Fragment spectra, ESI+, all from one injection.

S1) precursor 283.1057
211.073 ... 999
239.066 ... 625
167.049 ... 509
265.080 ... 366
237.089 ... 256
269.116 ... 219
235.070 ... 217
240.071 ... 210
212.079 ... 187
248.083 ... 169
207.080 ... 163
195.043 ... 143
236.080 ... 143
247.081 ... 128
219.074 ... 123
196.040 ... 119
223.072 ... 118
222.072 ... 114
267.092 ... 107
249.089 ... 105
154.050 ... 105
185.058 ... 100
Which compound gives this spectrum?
Composition C16H15N2O3+; not identified further. A better scan would help confirm this. RT = 1.0 min

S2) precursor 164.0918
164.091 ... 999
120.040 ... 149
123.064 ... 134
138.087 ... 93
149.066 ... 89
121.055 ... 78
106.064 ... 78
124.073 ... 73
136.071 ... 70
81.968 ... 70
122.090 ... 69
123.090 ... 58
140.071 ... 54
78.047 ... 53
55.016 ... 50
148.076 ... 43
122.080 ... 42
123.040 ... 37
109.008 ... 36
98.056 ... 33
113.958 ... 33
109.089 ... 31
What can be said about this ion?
Tentative composition C7H10N5+. RT = 0.7 min

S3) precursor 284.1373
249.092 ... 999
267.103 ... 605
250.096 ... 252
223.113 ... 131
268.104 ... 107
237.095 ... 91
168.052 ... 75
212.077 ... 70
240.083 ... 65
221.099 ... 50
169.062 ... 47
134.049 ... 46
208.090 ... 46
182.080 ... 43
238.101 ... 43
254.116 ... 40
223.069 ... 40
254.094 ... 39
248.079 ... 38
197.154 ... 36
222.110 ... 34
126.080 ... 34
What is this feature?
Tentative composition C16H18N3O2+. A better scan would help confirm this. RT = 1.0 min

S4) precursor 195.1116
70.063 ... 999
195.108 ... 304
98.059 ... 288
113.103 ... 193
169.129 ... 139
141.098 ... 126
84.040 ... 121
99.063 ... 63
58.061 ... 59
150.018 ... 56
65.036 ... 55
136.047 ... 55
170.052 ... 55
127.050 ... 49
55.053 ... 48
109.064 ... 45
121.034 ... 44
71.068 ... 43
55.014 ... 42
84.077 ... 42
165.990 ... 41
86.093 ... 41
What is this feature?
Composition C10H15N2O2+; not identified further. A better scan would help confirm this. Much of the strong signal is not assigned to this ion. RT = 0.9 min

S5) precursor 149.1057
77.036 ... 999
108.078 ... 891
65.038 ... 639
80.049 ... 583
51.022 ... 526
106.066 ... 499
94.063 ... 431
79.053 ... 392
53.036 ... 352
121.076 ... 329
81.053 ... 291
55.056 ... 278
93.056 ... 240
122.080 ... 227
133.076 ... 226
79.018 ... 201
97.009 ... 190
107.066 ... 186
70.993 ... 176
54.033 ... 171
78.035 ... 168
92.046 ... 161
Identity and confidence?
Tentative composition C9H13N2+. A better scan would help confirm this. RT = 0.8 min

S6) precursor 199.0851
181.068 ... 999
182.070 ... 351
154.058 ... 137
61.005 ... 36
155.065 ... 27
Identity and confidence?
Tentative composition C12H11N2O+. A better scan would help confirm this. Much of the strong signal is not assigned to this ion. RT = 1.0 min

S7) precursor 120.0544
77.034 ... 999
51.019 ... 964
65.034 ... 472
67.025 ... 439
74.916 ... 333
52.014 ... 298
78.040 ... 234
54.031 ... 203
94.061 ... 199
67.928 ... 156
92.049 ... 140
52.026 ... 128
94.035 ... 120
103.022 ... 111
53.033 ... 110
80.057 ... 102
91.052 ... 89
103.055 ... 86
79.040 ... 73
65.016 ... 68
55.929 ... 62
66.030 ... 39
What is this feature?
Composition C6H6N3+; not identified further. A better scan would help confirm this. Much of the strong signal is not assigned to this ion. RT = 0.9 min

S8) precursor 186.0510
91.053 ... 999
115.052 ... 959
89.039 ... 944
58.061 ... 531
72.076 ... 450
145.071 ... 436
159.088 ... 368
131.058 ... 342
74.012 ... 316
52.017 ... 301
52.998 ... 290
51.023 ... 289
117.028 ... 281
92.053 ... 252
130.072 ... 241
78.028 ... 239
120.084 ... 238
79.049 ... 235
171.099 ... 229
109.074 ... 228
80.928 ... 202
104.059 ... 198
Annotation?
Small ions: 52.017 C3H2N+, 51.023 C4H3+. Formula: undetermined. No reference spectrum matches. RT = 1.1 min

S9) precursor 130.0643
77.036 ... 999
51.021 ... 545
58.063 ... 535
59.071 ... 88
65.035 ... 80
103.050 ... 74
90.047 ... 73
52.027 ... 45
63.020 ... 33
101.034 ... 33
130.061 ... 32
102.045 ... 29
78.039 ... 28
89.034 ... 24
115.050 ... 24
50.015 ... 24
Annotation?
Composition C9H8N+; not identified further. A better scan would help confirm this. Much of the strong signal is not assigned to this ion. RT = 0.9 min

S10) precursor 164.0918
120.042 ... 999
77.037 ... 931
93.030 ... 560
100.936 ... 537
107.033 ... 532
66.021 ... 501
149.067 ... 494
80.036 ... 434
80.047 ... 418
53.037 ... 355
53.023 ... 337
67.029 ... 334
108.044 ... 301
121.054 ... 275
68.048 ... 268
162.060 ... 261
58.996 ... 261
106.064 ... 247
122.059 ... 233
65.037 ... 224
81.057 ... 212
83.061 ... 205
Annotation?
Tentatively 6-dimethylaminopurine, CN(C)c1ncnc2nc[nH]c12 (C7H9N5, [M+H]+). Much of the strong signal is not assigned to this ion. RT = 0.7 min

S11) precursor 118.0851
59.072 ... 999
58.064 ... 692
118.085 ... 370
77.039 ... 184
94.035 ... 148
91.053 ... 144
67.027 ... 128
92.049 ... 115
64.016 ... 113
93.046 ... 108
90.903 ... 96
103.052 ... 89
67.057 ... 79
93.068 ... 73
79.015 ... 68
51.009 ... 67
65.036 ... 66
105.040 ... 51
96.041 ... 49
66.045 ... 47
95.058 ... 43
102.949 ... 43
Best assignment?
Tentative composition C5H12NO2+. Estimated probability 0.68. RT = 0.8 min.
Peak formulas, by exact mass: m/z 58.064 C3H8N+ loss of C2H4O2 | m/z 118.085 C5H12NO2+ (precursor)

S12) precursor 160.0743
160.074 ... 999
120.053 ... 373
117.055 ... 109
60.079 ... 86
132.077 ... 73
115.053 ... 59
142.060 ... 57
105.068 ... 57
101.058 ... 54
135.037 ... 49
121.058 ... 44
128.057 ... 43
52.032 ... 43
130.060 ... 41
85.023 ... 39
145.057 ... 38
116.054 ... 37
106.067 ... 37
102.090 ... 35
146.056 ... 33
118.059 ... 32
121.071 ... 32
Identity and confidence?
Tentative composition C10H10NO+. RT = 0.8 min

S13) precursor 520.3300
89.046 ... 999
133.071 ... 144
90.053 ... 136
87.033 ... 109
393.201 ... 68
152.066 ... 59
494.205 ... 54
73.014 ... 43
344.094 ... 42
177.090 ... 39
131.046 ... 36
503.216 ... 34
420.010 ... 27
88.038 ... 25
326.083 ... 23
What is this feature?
Tentative composition C22H50NO12+. Likely class: Organooxygen compounds. A better scan would help confirm this. Estimated probability 0.77. RT = 1.1 min

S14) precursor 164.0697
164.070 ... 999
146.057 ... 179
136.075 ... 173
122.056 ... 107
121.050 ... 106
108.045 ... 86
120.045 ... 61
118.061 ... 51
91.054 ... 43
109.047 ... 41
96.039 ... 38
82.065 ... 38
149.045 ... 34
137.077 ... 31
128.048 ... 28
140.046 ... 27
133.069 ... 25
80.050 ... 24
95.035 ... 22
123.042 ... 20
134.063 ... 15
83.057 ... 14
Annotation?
C9H10NO2+; most likely C9H9NO2 as [M+H]+. No structure assigned. Estimated probability 0.84. RT = 1.1 min.
Possible structures (probability): 14% 1,6,7,8-tetrahydroquinoline-2,5-dione, O=C1CCCc2[nH]c(=O)ccc21 as [M+H]+ | 6% 3-hydroxy-5-methyl-5,6-dihydrocyclopenta[b]pyridin-7-one, CC1CC(=O)c2ncc(O)cc21 as [M+H]+ | 6% Adrenalone, CNCC(=O)c1ccc(O)c(O)c1 as [M+H-H2O]+ | 74% other
Peak formulas, by exact mass: m/z 80.050 C5H6N+ loss of C4H4O2 | m/z 82.065 C5H8N+ loss of C4H2O2 | m/z 91.054 C7H7+ loss of C2H3NO2 | m/z 108.045 C6H6NO+ loss of C3H4O | m/z 120.045 C7H6NO+ loss of C2H4O | m/z 123.042 C7H7O2+ loss of C2H3N | m/z 128.048 C9H6N+ loss of 2 H2O | m/z 136.075 C8H10NO+ loss of CO | m/z 164.070 C9H10NO2+ (precursor)

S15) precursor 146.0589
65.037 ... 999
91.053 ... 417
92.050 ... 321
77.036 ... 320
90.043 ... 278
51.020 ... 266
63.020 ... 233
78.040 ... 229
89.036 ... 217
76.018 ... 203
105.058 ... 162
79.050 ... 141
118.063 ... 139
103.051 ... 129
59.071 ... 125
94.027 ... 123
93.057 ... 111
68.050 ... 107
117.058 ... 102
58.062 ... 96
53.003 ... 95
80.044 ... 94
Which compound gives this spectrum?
Composition C9H8NO+; not identified further. RT = 0.7 min

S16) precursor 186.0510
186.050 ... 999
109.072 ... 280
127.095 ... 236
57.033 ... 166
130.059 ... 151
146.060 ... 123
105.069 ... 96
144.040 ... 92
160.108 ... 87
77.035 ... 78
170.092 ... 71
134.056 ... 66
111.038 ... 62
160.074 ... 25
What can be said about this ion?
Composition C9H9NNaO2+; not identified further. Another ion of the same compound would help confirm this. RT = 1.1 min

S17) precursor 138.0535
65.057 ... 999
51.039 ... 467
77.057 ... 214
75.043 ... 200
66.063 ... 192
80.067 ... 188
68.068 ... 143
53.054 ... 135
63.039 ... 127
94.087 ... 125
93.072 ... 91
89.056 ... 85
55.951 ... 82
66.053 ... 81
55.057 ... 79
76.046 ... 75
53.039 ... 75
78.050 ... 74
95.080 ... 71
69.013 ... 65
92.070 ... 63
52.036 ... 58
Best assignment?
Tentative composition C7H8NO2+. Much of the strong signal is not assigned to this ion. RT = 0.9 min

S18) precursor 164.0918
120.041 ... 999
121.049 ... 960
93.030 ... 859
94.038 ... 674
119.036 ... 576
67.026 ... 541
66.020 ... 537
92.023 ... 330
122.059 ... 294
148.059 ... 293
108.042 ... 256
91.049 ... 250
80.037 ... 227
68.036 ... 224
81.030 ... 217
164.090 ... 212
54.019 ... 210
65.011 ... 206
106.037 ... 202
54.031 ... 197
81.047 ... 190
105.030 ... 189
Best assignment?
Likely 6-dimethylaminopurine, CN(C)c1ncnc2nc[nH]c12 (C7H9N5, [M+H]+). A better scan would help confirm this. Estimated probability 0.88. RT = 0.7 min.
Possible structures for C7H9N5 [M+H]+ (probability): 88% 6-dimethylaminopurine, CN(C)c1ncnc2nc[nH]c12 | 12% other
Peak formulas, by exact mass: m/z 92.023 C4H2N3+ loss of C3H8N2 | m/z 119.036 C5H3N4+ loss of C2H7N | m/z 121.049 C5H5N4+ loss of C2H5N

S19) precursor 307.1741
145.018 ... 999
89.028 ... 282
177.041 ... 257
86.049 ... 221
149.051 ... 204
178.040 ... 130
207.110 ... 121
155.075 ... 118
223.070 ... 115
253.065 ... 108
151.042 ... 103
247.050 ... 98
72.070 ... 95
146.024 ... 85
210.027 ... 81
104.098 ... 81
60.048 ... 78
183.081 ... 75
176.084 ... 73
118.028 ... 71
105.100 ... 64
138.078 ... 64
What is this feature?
Tentative composition C15H23N4O3+. A better scan would help confirm this. Much of the strong signal is not assigned to this ion. RT = 1.0 min

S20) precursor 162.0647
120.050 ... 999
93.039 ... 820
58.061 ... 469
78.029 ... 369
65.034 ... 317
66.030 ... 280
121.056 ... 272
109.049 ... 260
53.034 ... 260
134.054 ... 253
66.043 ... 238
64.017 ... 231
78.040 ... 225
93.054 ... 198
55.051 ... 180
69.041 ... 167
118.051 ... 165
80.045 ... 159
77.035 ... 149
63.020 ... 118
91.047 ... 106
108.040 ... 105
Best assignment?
Tentative composition C8H8N3O+. A better scan would help confirm this. Much of the strong signal is not assigned to this ion. RT = 0.8 min

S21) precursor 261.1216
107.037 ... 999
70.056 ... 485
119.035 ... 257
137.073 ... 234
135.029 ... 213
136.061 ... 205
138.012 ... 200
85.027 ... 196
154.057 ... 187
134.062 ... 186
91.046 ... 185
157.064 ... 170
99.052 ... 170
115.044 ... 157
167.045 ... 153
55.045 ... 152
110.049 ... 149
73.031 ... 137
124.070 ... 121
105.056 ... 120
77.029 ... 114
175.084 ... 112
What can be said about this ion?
Composition C14H17N2O3+; not identified further. A better scan would help confirm this. Much of the strong signal is not assigned to this ion. RT = 1.0 min

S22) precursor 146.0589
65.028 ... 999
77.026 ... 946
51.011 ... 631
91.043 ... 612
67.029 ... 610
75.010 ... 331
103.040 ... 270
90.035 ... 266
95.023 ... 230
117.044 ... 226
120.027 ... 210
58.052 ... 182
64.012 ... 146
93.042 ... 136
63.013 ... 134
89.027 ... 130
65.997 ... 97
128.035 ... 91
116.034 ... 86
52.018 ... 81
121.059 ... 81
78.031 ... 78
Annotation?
Tentative composition C9H8NO+. A better scan would help confirm this. Much of the strong signal is not assigned to this ion. RT = 1.1 min

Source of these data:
Organism: Antarctic bacteria
Acquired on: Agilent QTOF
Medium: ISP2
Treatment: untreated control
Title: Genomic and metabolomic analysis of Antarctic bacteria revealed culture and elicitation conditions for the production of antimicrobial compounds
Keywords: Metabolome, Antarctic, Bacteria
